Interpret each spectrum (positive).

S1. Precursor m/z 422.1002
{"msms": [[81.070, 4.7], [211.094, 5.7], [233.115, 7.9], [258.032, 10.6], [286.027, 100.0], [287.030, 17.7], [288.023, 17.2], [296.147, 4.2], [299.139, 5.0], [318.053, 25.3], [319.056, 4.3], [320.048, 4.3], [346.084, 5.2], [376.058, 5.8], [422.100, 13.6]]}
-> [M+H]+ of C20H20ClNO7, probably O-Des[2-aminoethyl]-O-carboxymethyl dehydroamlodipine, CCOC(=O)c1c(COCC(=O)O)nc(C)c(C(=O)OC)c1-c1ccccc1Cl. Likely class: Benzene and substituted derivatives. It comes off at 4.3 min.
Chance of each structure for C20H20ClNO7 [M+H]+: O-Des[2-aminoethyl]-O-carboxymethyl dehydroamlodipine, CCOC(=O)c1c(COCC(=O)O)nc(C)c(C(=O)OC)c1-c1ccccc1Cl, p=0.87; none of these, p=0.13
Peak formulas, by exact mass: 81.070: C6H9+; 258.032: C14H9ClNO2+; 286.027: C15H9ClNO3+; 318.053: C16H13ClNO4+; 320.048: C19H11ClNO2+; 346.084: C18H17ClNO4+ (loss of C2H4O3); 376.058: C18H15ClNO6+ (loss of C2H6O); 422.100: C20H21ClNO7+ precursor

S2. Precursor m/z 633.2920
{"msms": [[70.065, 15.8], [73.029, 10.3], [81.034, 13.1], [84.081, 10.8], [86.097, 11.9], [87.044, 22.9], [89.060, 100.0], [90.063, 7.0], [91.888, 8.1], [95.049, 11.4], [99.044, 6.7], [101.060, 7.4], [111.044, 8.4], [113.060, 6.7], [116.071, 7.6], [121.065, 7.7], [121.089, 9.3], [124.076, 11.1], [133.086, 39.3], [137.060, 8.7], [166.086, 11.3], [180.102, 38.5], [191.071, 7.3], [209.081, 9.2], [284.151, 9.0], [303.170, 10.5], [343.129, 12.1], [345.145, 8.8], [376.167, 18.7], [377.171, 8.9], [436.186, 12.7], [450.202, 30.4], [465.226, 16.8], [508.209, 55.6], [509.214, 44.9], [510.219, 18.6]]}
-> Ion formula probably C34H41N4O8+. The call may need more than this one scan. It comes off at 3.3 min.
Peak formulas, by exact mass: 70.065: C4H8N+; 73.029: C3H5O2+; 81.034: C5H5O+; 84.081: C5H10N+; 86.097: C5H12N+; 87.044: C4H7O2+; 95.049: C6H7O+; 99.044: C5H7O2+; 101.060: C5H9O2+; 111.044: C6H7O2+; 113.060: C6H9O2+; 116.071: C5H10NO2+; 121.065: C8H9O+; 124.076: C7H10NO+; 137.060: C8H9O2+; 166.086: C9H12NO2+; 180.102: C10H14NO2+; 191.071: C11H11O3+; 209.081: C11H13O4+; 303.170: C17H23N2O3+; 343.129: C18H19N2O5+; 345.145: C18H21N2O5+; 376.167: C22H22N3O3+; 436.186: C24H26N3O5+; 450.202: C25H28N3O5+; 465.226: C26H31N3O5+•; 508.209: C27H30N3O7+

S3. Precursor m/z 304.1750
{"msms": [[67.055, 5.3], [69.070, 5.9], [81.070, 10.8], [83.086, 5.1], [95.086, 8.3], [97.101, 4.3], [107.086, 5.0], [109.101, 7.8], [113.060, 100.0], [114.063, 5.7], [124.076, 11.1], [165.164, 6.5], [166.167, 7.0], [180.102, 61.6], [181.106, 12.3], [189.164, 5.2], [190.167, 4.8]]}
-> Ion formula probably C14H26NO6+. The call may need more than this one scan. It comes off at 4.4 min.
Chance of each structure for C14H22O6 [M+NH4]+: C=C(C)C(=O)OCCOCCOCCOC(=O)C(=C)C, p=0.38; none of these, p=0.62
Peak formulas, by exact mass: 67.055: C5H7+; 69.070: C5H9+; 81.070: C6H9+; 83.086: C6H11+; 95.086: C7H11+; 97.101: C7H13+; 107.086: C8H11+; 109.101: C8H13+; 113.060: C6H9O2+; 165.164: C12H21+

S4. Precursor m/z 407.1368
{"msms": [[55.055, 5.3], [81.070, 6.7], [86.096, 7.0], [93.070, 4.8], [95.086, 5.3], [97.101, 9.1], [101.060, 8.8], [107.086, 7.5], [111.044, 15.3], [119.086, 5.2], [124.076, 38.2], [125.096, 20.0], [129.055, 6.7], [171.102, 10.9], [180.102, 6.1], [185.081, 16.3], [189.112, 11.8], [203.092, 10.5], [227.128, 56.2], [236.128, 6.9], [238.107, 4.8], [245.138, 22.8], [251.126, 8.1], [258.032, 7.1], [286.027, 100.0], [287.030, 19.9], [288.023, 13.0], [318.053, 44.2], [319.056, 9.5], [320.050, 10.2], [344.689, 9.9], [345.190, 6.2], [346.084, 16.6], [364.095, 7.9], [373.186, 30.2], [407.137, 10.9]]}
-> Ion formula probably C20H24ClN2O5+. It comes off at 3.5 min.
Peak formulas, by exact mass: 55.055: C4H7+; 81.070: C6H9+; 86.096: C5H12N+; 93.070: C7H9+; 95.086: C7H11+; 97.101: C7H13+; 101.060: C5H9O2+; 107.086: C8H11+; 111.044: C6H7O2+; 119.086: C9H11+; 124.076: C7H10NO+; 125.096: C8H13O+; 129.055: C6H9O3+; 171.102: C9H15O3+; 180.102: C10H14NO2+; 185.081: C9H13O4+; 189.112: C9H17O4+; 203.092: C9H15O5+; 227.128: C12H19O4+; 236.128: C13H18NO3+; 238.107: C12H16NO4+; 245.138: C12H21O5+; 258.032: C14H9ClNO2+; 318.053: C16H13ClNO4+ (loss of C4H11NO); 346.084: C18H17ClNO4+ (loss of C2H7NO); 364.095: C18H19ClNO5+ (loss of C2H5N); 407.137: C20H24ClN2O5+ precursor

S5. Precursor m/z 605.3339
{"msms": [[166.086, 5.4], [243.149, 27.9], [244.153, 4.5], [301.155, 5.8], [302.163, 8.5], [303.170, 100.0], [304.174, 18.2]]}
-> Likely formula C17H22N2O3 ([2M+H]+, ion C34H45N4O6+). Another ion of the same compound would help confirm this. It comes off at 4.0 min.
Peak formulas, by exact mass: 166.086: C9H12NO2+; 243.149: C15H19N2O+; 301.155: C17H21N2O3+; 303.170: C17H23N2O3+

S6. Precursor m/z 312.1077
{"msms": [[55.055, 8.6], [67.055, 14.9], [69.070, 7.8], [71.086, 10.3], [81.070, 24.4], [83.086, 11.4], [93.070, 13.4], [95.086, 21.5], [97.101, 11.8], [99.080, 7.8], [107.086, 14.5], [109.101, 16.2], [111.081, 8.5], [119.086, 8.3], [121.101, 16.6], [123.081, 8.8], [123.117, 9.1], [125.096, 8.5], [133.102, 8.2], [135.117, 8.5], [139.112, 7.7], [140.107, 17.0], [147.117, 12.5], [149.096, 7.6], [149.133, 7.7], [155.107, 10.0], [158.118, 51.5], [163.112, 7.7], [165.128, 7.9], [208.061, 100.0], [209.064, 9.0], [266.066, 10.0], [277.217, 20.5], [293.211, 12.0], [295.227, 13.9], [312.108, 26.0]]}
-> Likely formula C14H17NO7 ([M+H]+, ion C14H18NO7+). It comes off at 4.1 min.
Peak formulas, by exact mass: 55.055: C4H7+; 67.055: C5H7+; 69.070: C5H9+; 71.086: C5H11+; 81.070: C6H9+; 83.086: C6H11+; 93.070: C7H9+; 95.086: C7H11+; 97.101: C7H13+; 99.080: C6H11O+; 107.086: C8H11+; 109.101: C8H13+; 111.081: C7H11O+; 119.086: C9H11+; 121.101: C9H13+; 123.081: C8H11O+; 123.117: C9H15+; 125.096: C8H13O+; 133.102: C10H13+; 135.117: C10H15+; 139.112: C9H15O+; 140.107: C8H14NO+; 147.117: C11H15+; 149.096: C10H13O+; 149.133: C11H17+; 155.107: C9H15O2+; 163.112: C11H15O+; 165.128: C11H17O+; 208.061: C10H10NO4+; 266.066: C12H12NO6+ (loss of C2H6O); 312.108: C14H18NO7+ precursor

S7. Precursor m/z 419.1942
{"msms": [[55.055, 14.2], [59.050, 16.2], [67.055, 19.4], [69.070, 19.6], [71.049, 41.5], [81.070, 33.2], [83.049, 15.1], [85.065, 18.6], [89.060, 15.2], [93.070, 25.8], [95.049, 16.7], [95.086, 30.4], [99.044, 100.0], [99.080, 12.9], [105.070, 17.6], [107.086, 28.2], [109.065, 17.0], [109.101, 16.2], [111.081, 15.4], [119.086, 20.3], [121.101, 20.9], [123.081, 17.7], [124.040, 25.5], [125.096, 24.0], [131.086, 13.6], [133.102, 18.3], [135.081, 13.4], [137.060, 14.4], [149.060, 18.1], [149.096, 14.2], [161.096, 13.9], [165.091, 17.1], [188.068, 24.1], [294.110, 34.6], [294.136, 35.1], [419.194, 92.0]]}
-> Fragments with one fitting formula: 165.091 C10H13O2+, 161.096 C11H13O+, 149.096 C10H13O+, 137.060 C8H9O2+, 135.081 C9H11O+, 133.102 C10H13+, 131.086 C10H11+, 125.096 C8H13O+, 124.040 C6H6NO2+, 123.081 C8H11O+, 121.101 C9H13+, 119.086 C9H11+, 111.081 C7H11O+, 109.101 C8H13+, 109.065 C7H9O+, 107.086 C8H11+, 105.070 C8H9+, 99.080 C6H11O+, 99.044 C5H7O2+, 95.086 C7H11+, 95.049 C6H7O+, 93.070 C7H9+, 89.060 C4H9O2+, 85.065 C5H9O+, 83.049 C5H7O+, 81.070 C6H9+, 71.049 C4H7O+, 69.070 C5H9+, 67.055 C5H7+, 59.050 C3H7O+, 55.055 C4H7+. Candidate ion formulas, none certain: C23H26F3N2O2+ (100% of fragment height). It comes off at 3.8 min.

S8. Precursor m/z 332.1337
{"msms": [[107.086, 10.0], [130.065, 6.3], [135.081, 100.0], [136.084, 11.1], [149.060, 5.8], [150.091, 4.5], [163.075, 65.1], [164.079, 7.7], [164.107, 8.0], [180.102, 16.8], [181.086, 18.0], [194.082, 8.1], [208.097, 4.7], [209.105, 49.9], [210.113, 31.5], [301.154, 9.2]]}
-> Composition C14H22NO8+; not identified further. This scan alone may not settle the call. It comes off at 3.1 min.
Peak formulas, by exact mass: 107.086: C8H11+; 135.081: C9H11O+; 149.060: C9H9O2+; 150.091: C9H12NO+; 163.075: C10H11O2+; 164.107: C10H14NO+; 180.102: C10H14NO2+; 181.086: C10H13O3+; 194.082: C10H12NO3+; 208.097: C11H14NO3+; 209.105: C11H15NO3+•; 210.113: C11H16NO3+

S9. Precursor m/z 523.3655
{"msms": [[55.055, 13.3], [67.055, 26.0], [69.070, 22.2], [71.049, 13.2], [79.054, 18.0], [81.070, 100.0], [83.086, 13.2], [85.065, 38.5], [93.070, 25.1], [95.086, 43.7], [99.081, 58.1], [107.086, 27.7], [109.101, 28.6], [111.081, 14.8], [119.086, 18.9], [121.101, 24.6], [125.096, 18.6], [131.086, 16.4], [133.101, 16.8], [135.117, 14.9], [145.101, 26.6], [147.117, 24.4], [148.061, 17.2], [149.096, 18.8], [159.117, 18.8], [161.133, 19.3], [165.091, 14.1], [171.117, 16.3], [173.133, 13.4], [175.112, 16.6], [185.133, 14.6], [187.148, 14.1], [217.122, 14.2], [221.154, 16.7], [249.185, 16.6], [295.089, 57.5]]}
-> Fragments with one fitting formula: 173.133 C13H17+, 171.117 C13H15+, 161.133 C12H17+, 159.117 C12H15+, 149.096 C10H13O+, 148.061 C5H10NO4+, 147.117 C11H15+, 145.101 C11H13+, 135.117 C10H15+, 133.101 C10H13+, 131.086 C10H11+, 125.096 C8H13O+, 121.101 C9H13+, 119.086 C9H11+, 111.081 C7H11O+, 109.101 C8H13+, 107.086 C8H11+, 99.081 C6H11O+, 95.086 C7H11+, 93.070 C7H9+, 85.065 C5H9O+, 83.086 C6H11+, 81.070 C6H9+, 79.054 C6H7+, 71.049 C4H7O+, 69.070 C5H9+, 67.055 C5H7+, 55.055 C4H7+. It comes off at 4.4 min.

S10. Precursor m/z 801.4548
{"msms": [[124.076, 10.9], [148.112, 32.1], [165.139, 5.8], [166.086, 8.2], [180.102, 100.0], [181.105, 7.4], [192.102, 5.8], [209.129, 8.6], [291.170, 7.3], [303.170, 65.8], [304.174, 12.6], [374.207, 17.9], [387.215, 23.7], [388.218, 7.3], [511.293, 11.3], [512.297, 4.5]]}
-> Fragments with one fitting formula: 165.139 C10H17N2+, 148.112 C10H14N+, 124.076 C7H10NO+. It comes off at 3.9 min.

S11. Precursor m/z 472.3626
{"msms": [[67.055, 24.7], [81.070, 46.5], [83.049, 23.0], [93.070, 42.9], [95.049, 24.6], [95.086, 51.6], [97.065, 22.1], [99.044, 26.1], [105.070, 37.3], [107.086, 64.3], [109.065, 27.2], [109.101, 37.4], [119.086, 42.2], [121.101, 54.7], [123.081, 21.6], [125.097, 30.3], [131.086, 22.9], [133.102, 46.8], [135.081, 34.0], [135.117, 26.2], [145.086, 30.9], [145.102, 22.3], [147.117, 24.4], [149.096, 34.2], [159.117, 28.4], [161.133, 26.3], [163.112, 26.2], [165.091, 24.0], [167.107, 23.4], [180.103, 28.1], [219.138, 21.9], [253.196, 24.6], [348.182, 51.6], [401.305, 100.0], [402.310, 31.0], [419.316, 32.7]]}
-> Ion formula probably C26H50NO6+. It comes off at 3.8 min.
Peak formulas, by exact mass: 67.055: C5H7+; 81.070: C6H9+; 83.049: C5H7O+; 93.070: C7H9+; 95.049: C6H7O+; 95.086: C7H11+; 97.065: C6H9O+; 99.044: C5H7O2+; 105.070: C8H9+; 107.086: C8H11+; 109.065: C7H9O+; 109.101: C8H13+; 119.086: C9H11+; 121.101: C9H13+; 123.081: C8H11O+; 125.097: C8H13O+; 131.086: C10H11+; 133.102: C10H13+; 135.081: C9H11O+; 135.117: C10H15+; 145.086: C7H13O3+; 145.102: C11H13+; 147.117: C11H15+; 149.096: C10H13O+; 159.117: C12H15+; 161.133: C12H17+; 163.112: C11H15O+; 165.091: C10H13O2+; 167.107: C10H15O2+; 180.103: C10H14NO2+; 219.138: C14H19O2+; 253.196: C19H25+; 401.305: C26H41O3+ (loss of H9NO3); 419.316: C26H43O4+ (loss of 2 H2O + NH3)

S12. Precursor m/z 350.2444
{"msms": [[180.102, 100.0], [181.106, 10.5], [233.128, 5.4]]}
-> Candidate ion formulas, none certain: C19H32N3O3+ (87% of fragment height). It comes off at 3.6 min.

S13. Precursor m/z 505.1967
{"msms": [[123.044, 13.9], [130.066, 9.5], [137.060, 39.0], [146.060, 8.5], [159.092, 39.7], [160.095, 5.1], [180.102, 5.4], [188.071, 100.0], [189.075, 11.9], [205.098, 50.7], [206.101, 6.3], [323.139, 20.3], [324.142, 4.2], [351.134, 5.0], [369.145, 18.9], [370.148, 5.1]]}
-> Fragments with one fitting formula: 159.092 C10H11N2+, 137.060 C8H9O2+, 130.066 C9H8N+, 123.044 C7H7O2+. Candidate ion formulas, none certain: C20H33N4O9S+ (97% of fragment height). It comes off at 3.6 min.

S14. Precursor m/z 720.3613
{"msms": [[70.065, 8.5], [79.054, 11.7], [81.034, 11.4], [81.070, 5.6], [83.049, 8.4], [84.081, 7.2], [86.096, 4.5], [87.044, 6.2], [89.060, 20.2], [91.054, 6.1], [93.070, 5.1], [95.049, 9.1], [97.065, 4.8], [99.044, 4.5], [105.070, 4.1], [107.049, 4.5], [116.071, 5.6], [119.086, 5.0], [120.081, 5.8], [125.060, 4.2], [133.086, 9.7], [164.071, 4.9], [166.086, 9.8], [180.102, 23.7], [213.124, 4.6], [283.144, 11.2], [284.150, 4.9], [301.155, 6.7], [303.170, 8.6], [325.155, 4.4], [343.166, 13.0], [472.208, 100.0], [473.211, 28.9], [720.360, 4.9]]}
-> Fragments with one fitting formula: 133.086 C6H13O3+, 120.081 C8H10N+, 119.086 C9H11+, 116.071 C5H10NO2+, 95.049 C6H7O+, 93.070 C7H9+, 91.054 C7H7+, 89.060 C4H9O2+, 87.044 C4H7O2+, 84.081 C5H10N+, 83.049 C5H7O+, 81.070 C6H9+, 81.034 C5H5O+, 79.054 C6H7+, 70.065 C4H8N+. It comes off at 3.3 min.

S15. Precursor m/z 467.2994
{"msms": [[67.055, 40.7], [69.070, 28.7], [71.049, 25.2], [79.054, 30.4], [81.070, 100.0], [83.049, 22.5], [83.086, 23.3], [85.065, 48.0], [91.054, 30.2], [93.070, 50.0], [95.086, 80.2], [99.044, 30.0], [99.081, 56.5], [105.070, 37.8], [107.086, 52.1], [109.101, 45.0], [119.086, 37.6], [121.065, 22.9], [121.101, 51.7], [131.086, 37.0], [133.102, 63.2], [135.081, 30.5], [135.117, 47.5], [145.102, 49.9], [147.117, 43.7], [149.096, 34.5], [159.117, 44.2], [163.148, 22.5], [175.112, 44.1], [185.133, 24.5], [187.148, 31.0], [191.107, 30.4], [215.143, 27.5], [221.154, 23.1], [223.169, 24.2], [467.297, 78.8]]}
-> Fragments with one fitting formula: 163.148 C12H19+, 159.117 C12H15+, 149.096 C10H13O+, 147.117 C11H15+, 145.102 C11H13+, 135.117 C10H15+, 135.081 C9H11O+, 133.102 C10H13+, 131.086 C10H11+, 121.101 C9H13+, 121.065 C8H9O+, 119.086 C9H11+, 109.101 C8H13+, 107.086 C8H11+, 105.070 C8H9+, 99.081 C6H11O+, 99.044 C5H7O2+, 95.086 C7H11+, 93.070 C7H9+, 91.054 C7H7+, 85.065 C5H9O+, 83.086 C6H11+, 83.049 C5H7O+, 81.070 C6H9+, 79.054 C6H7+, 71.049 C4H7O+, 69.070 C5H9+, 67.055 C5H7+. Candidate ion formulas, none certain: C26H43O7+ (100% of fragment height). It comes off at 4.3 min.

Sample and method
Source: Homo sapiens
Instrument: Q Exactive
Study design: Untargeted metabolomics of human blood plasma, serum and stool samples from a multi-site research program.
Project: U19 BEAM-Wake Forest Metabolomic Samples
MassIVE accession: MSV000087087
